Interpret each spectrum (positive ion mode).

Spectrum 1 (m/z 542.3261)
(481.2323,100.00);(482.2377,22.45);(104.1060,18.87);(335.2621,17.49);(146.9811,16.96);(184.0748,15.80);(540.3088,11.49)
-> Ion formula C28H49NO7P+; adduct and structure open. Some main peaks are unassigned, so the spectrum may be mixed. RT 399 s.

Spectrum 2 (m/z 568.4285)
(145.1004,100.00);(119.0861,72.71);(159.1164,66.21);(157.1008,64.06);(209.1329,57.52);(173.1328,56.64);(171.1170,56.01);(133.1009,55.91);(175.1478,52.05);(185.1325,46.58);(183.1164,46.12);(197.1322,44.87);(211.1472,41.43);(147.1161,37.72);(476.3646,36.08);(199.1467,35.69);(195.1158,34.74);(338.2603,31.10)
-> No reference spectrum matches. Formula: undetermined. By mass alone: 173.1328 C13H17+, 171.1170 C13H15+, 159.1164 C12H15+, 157.1008 C12H13+, 133.1009 C10H13+, 119.0861 C9H11+. RT 586 s.

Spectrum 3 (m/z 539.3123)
(483.2485,100.00) C23H41NaO7P+ (loss of C4H8);(537.3040,52.25);(104.1075,28.64);(184.0739,28.03) C9H12O4+•;(146.9815,19.12) C2H5NaO4P+;(484.2498,12.13);(337.2752,11.96);(86.0956,5.95);(449.2016,4.14)
-> Ion formula probably C27H49NaO7P+. This ion alone may not settle the call. RT 420 s.

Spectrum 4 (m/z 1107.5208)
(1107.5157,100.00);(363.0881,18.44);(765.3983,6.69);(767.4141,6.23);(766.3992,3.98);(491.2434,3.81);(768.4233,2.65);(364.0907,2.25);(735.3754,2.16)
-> Ion formula C50H84NaO25+; adduct and structure open. RT 312 s.

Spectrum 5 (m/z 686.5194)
(262.2531,100.00) C18H32N+;(488.4461,26.22) C32H58NO2+;(506.4553,17.02) C32H60NO3+;(263.2562,15.39);(280.2621,12.39);(250.2523,10.14) C17H32N+;(489.4497,8.78);(244.2266,7.01) C14H30NO2+;(490.4617,6.65) C32H60NO2+;(507.4588,6.57);(476.4482,6.46);(668.5036,5.91);(233.2270,5.76) C17H29+;(264.2660,5.07)
-> Tentatively the lipid HexCer 32:2;O3 (C38H71NO9, [M+H]+). RT 568 s.

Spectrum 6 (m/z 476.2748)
(433.2327,100.00) C19H39NaO7P+ (loss of C2H5N);(308.2947,54.44) C20H38NO+;(313.2739,43.07) C19H37O3+;(434.2362,32.06);(195.0033,13.50) C3H9NaO6P+;(415.2249,12.50);(314.2772,12.14);(120.9642,10.24);(353.2668,8.47) C19H38NaO4+;(176.9918,7.26) C3H7NaO5P+;(476.2746,6.60) C21H44NNaO7P+ precursor;(416.2241,6.46);(339.2922,5.99);(309.2998,4.60);(435.2441,4.07)
-> Tentatively the lipid LPE 16:0 (C21H44NO7P, [M+Na]+). RT 428 s.

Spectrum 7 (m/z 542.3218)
(146.9815,100.00) C2H5NaO4P+;(483.2484,58.98) C23H41NaO7P+ (loss of C3H9N);(337.2744,58.50) C21H37O3+;(542.3203,22.03) C26H50NNaO7P+ precursor;(184.0732,21.66);(484.2523,14.82);(338.2761,14.12);(359.2565,6.68) C21H36NaO3+;(86.0976,6.12)
-> Likely formula C26H50NO7P ([M+Na]+, ion C26H50NNaO7P+). Likely class: Glycerophospholipids. RT 412 s.

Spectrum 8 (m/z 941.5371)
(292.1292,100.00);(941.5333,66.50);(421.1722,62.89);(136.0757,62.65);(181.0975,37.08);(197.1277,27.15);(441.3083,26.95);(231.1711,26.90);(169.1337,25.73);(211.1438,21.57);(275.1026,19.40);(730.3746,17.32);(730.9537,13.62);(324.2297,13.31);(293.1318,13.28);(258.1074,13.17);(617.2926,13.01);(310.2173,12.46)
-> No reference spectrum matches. Formula: undetermined. By mass alone: 169.1337 C9H17N2O+, 136.0757 C8H10NO+. Often a marker: 136.0757 (tyrosine immonium); isomers are possible. RT 308 s.

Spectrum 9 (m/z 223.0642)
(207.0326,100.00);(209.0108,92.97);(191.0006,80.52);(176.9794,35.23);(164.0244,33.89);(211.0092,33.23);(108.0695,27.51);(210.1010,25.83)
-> Likely metal adduct ion. RT 345 s.

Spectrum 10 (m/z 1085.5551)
(423.3621,100.00) C30H47O+;(145.0499,59.91) C6H9O4+;(405.3509,41.46) C30H45+;(424.3628,36.74);(163.0601,25.90) C6H11O5+;(141.0169,18.58);(217.1966,14.47);(127.0393,10.97) C6H7O3+;(599.3922,10.10);(567.4037,9.89);(581.3812,9.08);(231.1755,8.14);(365.3125,6.80);(203.1809,6.73);(85.0266,6.12);(189.1614,6.12);(201.1642,5.99) C15H21+;(215.1754,5.85)
-> Tentatively CC1=C(O)C(=O)CC(OC2CC(C)(C)CC3C4=CCC5C6(C)CCC(OC7OC(C(=O)O)C(O)C(O)C7OC7OC(CO)C(O)C(O)C7OC7OC(CO)C(O)C(O)C7O)C(C)(CO)C6CCC5(C)C4(C)CCC23C)O1 or a related isomer (C54H84O22, [M+H]+). RT 374 s.
Chance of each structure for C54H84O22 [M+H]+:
CC1=C(O)C(=O)CC(OC2CC(C)(C)CC3C4=CCC5C6(C)CCC(OC7OC(C(=O)O)C(O)C(O)C7OC7OC(CO)C(O)C(O)C7OC7OC(CO)C(O)C(O)C7O)C(C)(CO)C6CCC5(C)C4(C)CCC23C)O1: 0.68
CC1=C(O)C(=O)CC(OC23CCC(C)(C)CC2C2=CCC4C5(C)CCC(OC6OC(C(=O)O)C(O)C(O)C6OC6OC(CO)C(O)C(O)C6OC6OC(CO)C(O)C(O)C6O)C(C)(CO)C5CCC4(C)C2(C)CC3C)O1: 0.07
something else: 0.25

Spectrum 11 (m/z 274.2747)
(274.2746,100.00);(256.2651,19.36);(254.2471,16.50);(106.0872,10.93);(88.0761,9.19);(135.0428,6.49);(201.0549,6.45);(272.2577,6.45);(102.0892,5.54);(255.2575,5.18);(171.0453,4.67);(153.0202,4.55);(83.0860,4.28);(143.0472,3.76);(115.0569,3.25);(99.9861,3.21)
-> Ion formula C16H36NO2+; adduct and structure open. A better scan would help confirm this. RT 367 s.

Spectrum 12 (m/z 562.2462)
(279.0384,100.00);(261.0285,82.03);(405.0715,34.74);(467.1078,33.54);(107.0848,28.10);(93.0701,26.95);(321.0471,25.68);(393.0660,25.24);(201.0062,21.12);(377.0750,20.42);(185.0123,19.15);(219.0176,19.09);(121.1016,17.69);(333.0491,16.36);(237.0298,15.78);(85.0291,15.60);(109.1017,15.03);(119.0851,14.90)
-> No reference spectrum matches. Formula: undetermined. By mass alone: 121.1016 C9H13+, 119.0851 C9H11+, 109.1017 C8H13+, 93.0701 C7H9+. RT 311 s.

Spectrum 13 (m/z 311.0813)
(156.0766,100.00) C6H10N3O2+ from *Nc1cc(OC)nc(OC)n1;(108.0445,42.63) C6H6NO+;(156.0112,37.62) C6H6NO2S+ from *S(=O)(=O)c1ccc(N)cc1;(92.0495,20.35) C6H6N+ from *c1ccc(N)cc1;(311.0805,14.01) C12H15N4O4S+ precursor;(154.0611,10.42) C6H8N3O2+ from *Nc1cc(OC)nc(OC)n1;(245.1038,9.93) C12H13N4O2+ (loss of H2O2S);(173.0583,9.36);(218.0228,8.58) C6H8N3O4S+ from *S(=O)(=O)Nc1cc(OC)nc(OC)n1;(155.0689,7.42);(157.0794,6.97);(230.0792,5.39);(127.0503,4.83) C5H7N2O2+;(141.0533,4.24)
-> Likely Sulfadimethoxine, COc1cc(NS(=O)(=O)c2ccc(N)cc2)nc(OC)n1 (C12H14N4O4S, [M+H]+). RT 282 s.
Chance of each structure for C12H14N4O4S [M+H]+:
Sulfadimethoxine, COc1cc(NS(=O)(=O)c2ccc(N)cc2)nc(OC)n1: 0.79
sulphamoprine, COc1cc(OC)nc(NS(=O)(=O)c2ccc(N)cc2)n1: 0.09
Sulfadoxine, COc1ncnc(NS(=O)(=O)c2ccc(N)cc2)c1OC: 0.05
something else: 0.07

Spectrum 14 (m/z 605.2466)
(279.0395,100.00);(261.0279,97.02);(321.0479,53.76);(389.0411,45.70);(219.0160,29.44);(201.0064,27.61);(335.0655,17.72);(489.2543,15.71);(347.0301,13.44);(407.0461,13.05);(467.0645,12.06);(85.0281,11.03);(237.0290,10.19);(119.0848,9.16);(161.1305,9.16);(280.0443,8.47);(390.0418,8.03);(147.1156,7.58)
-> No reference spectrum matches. Formula: undetermined. By mass alone: 85.0281 C4H5O2+. RT 317 s.

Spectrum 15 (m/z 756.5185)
(184.0739,100.00) C5H15NO4P+;(597.4877,63.48) C39H65O4+;(598.4905,27.66);(613.4825,13.29);(337.2758,9.80);(261.2223,8.01) C18H29O+;(599.4944,7.67);(306.2796,6.45) C20H36NO+;(317.2393,6.30);(95.0852,5.68) C7H11+;(381.2985,5.68);(263.2324,5.19);(614.4829,5.05);(615.4956,4.37)
-> Tentatively the lipid PE 36:4;O (C41H74NO9P, [M+H]+). RT 554 s.

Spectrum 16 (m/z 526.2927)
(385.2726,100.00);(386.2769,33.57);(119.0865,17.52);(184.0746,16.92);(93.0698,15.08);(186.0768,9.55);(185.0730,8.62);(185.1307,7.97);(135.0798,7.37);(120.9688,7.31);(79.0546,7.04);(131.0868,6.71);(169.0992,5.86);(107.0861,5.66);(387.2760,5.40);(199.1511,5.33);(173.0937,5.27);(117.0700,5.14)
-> Ion formula C27H45NO7P+; adduct and structure open. RT 414 s.

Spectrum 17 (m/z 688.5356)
(508.4725,100.00) C32H62NO3+;(509.4756,27.91);(526.4826,25.22) C32H64NO4+;(282.2792,16.16) C18H36NO+;(244.2277,9.69) C14H30NO2+;(527.4863,9.17);(264.2702,7.35);(490.4640,6.14);(685.4334,5.83);(247.2422,5.46) C18H31+;(184.0734,4.33);(510.4767,4.04)
-> Tentatively the lipid HexCer 32:1;O3 (C38H73NO9, [M+H]+). RT 577 s.

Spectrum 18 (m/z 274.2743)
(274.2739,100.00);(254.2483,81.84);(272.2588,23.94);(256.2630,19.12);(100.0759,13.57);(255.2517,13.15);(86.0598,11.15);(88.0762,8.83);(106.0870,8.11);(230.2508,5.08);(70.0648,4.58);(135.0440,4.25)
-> Ion formula C16H36NO2+; adduct and structure open. RT 364 s.

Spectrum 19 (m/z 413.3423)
(413.3409,100.00) C28H45O2+ precursor;(395.3344,14.39);(69.0694,14.14) C5H9+;(81.0701,12.57) C6H9+;(125.0600,9.68) C7H9O2+;(135.1146,8.23);(119.0836,7.97);(83.0872,7.09);(109.1004,6.62) C8H13+;(107.0870,6.42);(93.0684,5.54);(149.1321,5.54) C11H17+;(269.1897,5.33) C19H25O+;(145.1018,5.18) C11H13+;(95.0853,5.07) C7H11+;(199.1489,5.07) C15H19+;(157.1066,4.92);(215.1414,4.61)
-> Likely formula C28H44O2 ([M+H]+, ion C28H45O2+). RT 575 s.
Chance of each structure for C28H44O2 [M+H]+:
1alpha-hydroxyvitamin D2, C=C1C(=CC=C2CCCC3(C)C2CCC3C(C)C=CC(C)C(C)C)CC(O)CC1O: 0.32
25-hydroxyvitamin D2, C=C1CCC(O)CC1=CC=C1CCCC2(C)C1CCC2C(C)C=CC(C)C(C)(C)O: 0.13
C=C1CCC(=CC=C2CCCC3(C)C2CCC3C(C)CCCC(C)(C)O)C(=C)C1O: 0.04
C=C1CCC(O)CC1=CC=C1CCCC2(C)C1CCC2C(C)(O)C=CC(C)C(C)C: 0.03
something else: 0.48

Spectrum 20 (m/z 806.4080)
(806.4090,100.00) C41H56N7O10+ precursor;(227.1030,97.27) C10H15N2O4+;(491.2503,94.58) C24H35N4O7+;(326.1710,67.04) C15H24N3O5+;(169.0973,46.00) C8H13N2O2+;(492.2524,36.79);(141.1026,27.08) C7H13N2O+;(265.1560,23.58);(641.3262,21.62);(199.1097,18.59) C12H13N3+•;(316.1652,18.54) C17H22N3O3+;(120.0809,16.55) C8H10N+;(245.1279,14.10) C14H17N2O2+;(542.2595,13.90) C27H36N5O7+;(298.1527,11.56);(638.3126,11.48);(374.1719,11.14);(397.2146,10.52) C24H25N6+
-> Likely CC(N)C(=O)N1CCCC1C(=O)NC(Cc1ccccc1)C(=O)N1CCCC1C(=O)NC(CCC(=O)O)C(=O)NC(C(=O)NC(Cc1ccccc1)C(=O)O)C(C)C or a close isomer (C41H55N7O10, [M+H]+). Likely class: Carboxylic acids and derivatives. RT 286 s.
Chance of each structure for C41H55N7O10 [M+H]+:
CC(N)C(=O)N1CCCC1C(=O)NC(Cc1ccccc1)C(=O)N1CCCC1C(=O)NC(CCC(=O)O)C(=O)NC(C(=O)NC(Cc1ccccc1)C(=O)O)C(C)C: 0.74
something else: 0.26

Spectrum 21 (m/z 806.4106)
(806.4075,100.00) C41H56N7O10+ precursor;(491.2506,67.87) C24H35N4O7+;(227.1025,58.45) C10H15N2O4+;(326.1709,49.44) C15H24N3O5+;(641.3332,21.79);(492.2520,21.13);(169.0964,16.37) C8H13N2O2+;(542.2607,13.01) C27H36N5O7+;(613.3320,12.96);(638.3192,12.85) C33H44N5O8+;(265.1547,11.11) C14H21N2O3+;(327.1749,10.22);(141.1022,10.20) C7H13N2O+;(374.1712,10.13);(217.1319,8.83);(120.0802,8.48) C8H10N+;(642.3317,8.46);(199.1085,8.35) C9H15N2O3+
-> Likely CC(N)C(=O)N1CCCC1C(=O)NC(Cc1ccccc1)C(=O)N1CCCC1C(=O)NC(CCC(=O)O)C(=O)NC(C(=O)NC(Cc1ccccc1)C(=O)O)C(C)C or a close isomer (C41H55N7O10, [M+H]+). Likely class: Carboxylic acids and derivatives. RT 284 s.
Chance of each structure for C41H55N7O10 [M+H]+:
CC(N)C(=O)N1CCCC1C(=O)NC(Cc1ccccc1)C(=O)N1CCCC1C(=O)NC(CCC(=O)O)C(=O)NC(C(=O)NC(Cc1ccccc1)C(=O)O)C(C)C: 0.74
something else: 0.26

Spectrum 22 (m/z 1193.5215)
(1193.5209,100.00) C53H86NaO28+ precursor;(451.1074,34.08);(452.1094,14.71);(449.0924,13.87);(765.3979,10.71);(1149.5262,9.65);(405.1027,9.19) C16H21O12+;(767.4146,7.59);(766.4080,6.77);(783.4155,6.22);(768.4088,5.67);(1047.4705,5.16);(407.1150,2.76) C14H24NaO12+;(450.0891,2.67);(1150.5431,2.64)
-> Likely formula C53H86O28 ([M+Na]+, ion C53H86NaO28+). This ion alone may not settle the call. RT 317 s.

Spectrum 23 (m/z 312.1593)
(169.0646,100.00) C12H9O+;(141.0701,70.80) C11H9+;(131.0491,61.87) C9H7O+;(227.0701,51.95) C14H11O3+ from *C(=O)C=CC=CC=Cc1ccc2c(c1)OCO2;(197.0598,23.49) C13H9O2+;(199.0757,22.03) C13H11O2+ from *C=CC=CC=Cc1ccc2c(c1)OCO2;(161.0597,15.06) C10H9O2+;(138.0914,13.70) C8H12NO+ from *C=CC(=O)N1CCCCC1;(103.0537,13.04) C8H7+;(170.0678,9.42);(228.0732,8.59);(142.0742,8.37);(198.0661,5.58);(164.1057,5.11);(132.0525,5.10);(149.0592,4.35) C9H9O2+ from *C=Cc1ccc2c(c1)OCO2;(135.0445,4.04) C8H7O2+
-> Likely Piperettine, O=C(C=CC=CC=Cc1ccc2c(c1)OCO2)N1CCCCC1 (C19H21NO3, [M+H]+). RT 403 s.
Chance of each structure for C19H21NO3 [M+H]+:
Piperettine, O=C(C=CC=CC=Cc1ccc2c(c1)OCO2)N1CCCCC1: 0.71
something else: 0.29

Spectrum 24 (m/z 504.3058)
(341.3049,100.00) C21H41O3+;(120.9656,46.79);(461.2636,28.28) C21H43NaO7P+ (loss of C2H5N);(164.0083,21.72) C2H8NNaO4P+;(342.3093,16.10);(184.0718,9.84);(462.2713,8.74);(195.0037,5.76) C3H9NaO6P+;(123.1190,5.68)
-> Likely the lipid LPE 18:0 (C23H48NO7P, [M+Na]+). RT 456 s.

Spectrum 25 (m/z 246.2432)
(246.2424,100.00) C14H32NO2+ precursor;(228.2313,20.86) C14H30NO+ (loss of H2O);(88.0770,13.95);(106.0861,8.02);(202.2149,7.68);(70.0661,4.86);(102.0907,4.84);(229.2350,4.40);(124.0872,2.11);(71.0859,1.81) C5H11+;(184.2060,1.73) C12H26N+ (loss of C2H6O2);(244.2031,1.63);(203.2200,1.57)
-> Ion formula C14H32NO2+; adduct and structure open. A better scan would help confirm this. RT 318 s.

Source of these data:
Source given for the study: food metagenome
Instrument: maXis
Preparation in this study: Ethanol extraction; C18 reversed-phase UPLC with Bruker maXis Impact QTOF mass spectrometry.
This injection: material: food; extract: ethanol; method: C18 RP-UPLC, Bruker maXis Impact QTOF
Project: ONR - Human Diet - QTOF
Repository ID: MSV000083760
